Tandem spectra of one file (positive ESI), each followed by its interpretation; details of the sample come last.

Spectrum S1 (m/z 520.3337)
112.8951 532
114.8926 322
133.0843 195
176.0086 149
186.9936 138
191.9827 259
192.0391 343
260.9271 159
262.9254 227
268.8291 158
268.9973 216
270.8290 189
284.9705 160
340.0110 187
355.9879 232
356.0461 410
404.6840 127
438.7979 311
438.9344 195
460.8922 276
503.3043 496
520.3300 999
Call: Ion formula probably C22H50NO12+. The call may need more than this one scan. Much of the strong signal is not assigned to this ion. It comes off at 0.4 min.

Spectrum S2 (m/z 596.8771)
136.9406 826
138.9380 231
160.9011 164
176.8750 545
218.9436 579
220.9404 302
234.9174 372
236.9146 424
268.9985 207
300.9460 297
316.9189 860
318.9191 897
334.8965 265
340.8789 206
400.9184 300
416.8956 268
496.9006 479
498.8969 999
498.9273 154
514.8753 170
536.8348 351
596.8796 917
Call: Reads as inorganic or metal-containing ion. Estimated probability 0.80. It comes off at 0.5 min.

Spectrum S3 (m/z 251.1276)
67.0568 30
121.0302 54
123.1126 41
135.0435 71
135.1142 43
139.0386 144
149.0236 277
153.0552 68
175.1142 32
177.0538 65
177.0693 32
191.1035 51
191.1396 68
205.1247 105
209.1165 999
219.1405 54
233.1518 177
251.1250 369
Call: Ion C14H19O4+, likely [M+H]+ of C14H18O4; structure open. Estimated probability 0.83. It comes off at 0.5 min.
Assigned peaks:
  m/z 135.0435 C8H7O2+
  m/z 139.0386 C7H7O3+
  m/z 149.0236 C8H5O3+
  m/z 153.0552 C8H9O3+
  m/z 177.0538 C10H9O3+
  m/z 209.1165 C12H17O3+
  m/z 251.1250 precursor

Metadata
Species: Homo sapiens
Preparation in this study: Serum lipid extraction.
Method: LC-QTOF positive mode
Clinical group: benign multiple sclerosis
Material: serum
Study: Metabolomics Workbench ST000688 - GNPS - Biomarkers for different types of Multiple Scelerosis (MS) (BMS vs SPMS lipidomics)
